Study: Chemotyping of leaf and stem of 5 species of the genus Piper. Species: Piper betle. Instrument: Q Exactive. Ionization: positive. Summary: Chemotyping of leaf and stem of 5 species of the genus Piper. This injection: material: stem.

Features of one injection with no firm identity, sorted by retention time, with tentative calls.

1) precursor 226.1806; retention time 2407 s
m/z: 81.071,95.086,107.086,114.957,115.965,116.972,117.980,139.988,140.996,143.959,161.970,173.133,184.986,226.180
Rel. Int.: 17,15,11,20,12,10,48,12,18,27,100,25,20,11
Tentative composition C13H24NO2+. A better scan would help confirm this. Much of the strong signal is not assigned to this ion.

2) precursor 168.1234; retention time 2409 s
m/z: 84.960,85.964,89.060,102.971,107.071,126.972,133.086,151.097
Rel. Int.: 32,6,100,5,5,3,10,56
ion: -,-,C4H9O2+ (C2H9NO2 lost),-,C4H11O3+ (C2H7NO lost),-,C6H13O3+ (H2O + NH3 lost),C6H15O4+ (NH3 lost)
Tentatively Triethylene glycol, OCCOCCOCCO or a related isomer (C6H14O4, [M+NH4]+). Class: Organooxygen compounds.
Chance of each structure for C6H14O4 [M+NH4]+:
- Triethylene glycol, OCCOCCOCCO 0.49
- not listed 0.51

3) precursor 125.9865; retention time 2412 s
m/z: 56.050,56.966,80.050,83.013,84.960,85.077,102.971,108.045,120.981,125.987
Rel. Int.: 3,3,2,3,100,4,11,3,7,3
Reads as calcium adduct ion (CaC3H4NO2+).

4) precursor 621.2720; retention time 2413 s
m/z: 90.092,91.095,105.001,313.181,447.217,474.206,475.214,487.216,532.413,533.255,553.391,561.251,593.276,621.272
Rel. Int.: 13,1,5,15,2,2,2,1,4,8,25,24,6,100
Losses from the precursor: CO to 593.276, C2H4O2 to 561.251.

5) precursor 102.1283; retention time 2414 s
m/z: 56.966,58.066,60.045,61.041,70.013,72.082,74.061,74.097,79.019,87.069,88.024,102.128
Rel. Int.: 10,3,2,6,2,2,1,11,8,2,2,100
Likely Triethylamine, CCN(CC)CC (C6H15N, [M+H]+).

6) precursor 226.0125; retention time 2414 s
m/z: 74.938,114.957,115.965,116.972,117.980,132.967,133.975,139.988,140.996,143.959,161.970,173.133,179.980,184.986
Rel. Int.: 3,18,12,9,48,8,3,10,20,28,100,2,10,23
Reads as inorganic or metal-containing ion.

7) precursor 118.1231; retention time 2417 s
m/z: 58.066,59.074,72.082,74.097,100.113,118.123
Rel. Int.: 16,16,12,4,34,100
ion: C3H8N+ (C3H8O lost),-,C4H10N+ (C2H6O lost),C4H12N+ (C2H4O lost),C6H14N+ (H2O lost),C6H16NO+ precursor
Likely N,N-Diethylethanolamine, CCN(CC)CCO (C6H15NO, [M+H]+). Class: Organonitrogen compounds.
Chance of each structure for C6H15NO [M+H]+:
- N,N-Diethylethanolamine, CCN(CC)CCO 0.80
- not listed 0.20

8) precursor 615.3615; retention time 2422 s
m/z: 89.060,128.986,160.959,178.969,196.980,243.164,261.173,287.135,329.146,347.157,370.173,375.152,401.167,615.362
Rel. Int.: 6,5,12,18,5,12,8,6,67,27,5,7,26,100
Tentative composition C28H55O14+. This spectrum alone may not be enough to confirm it.
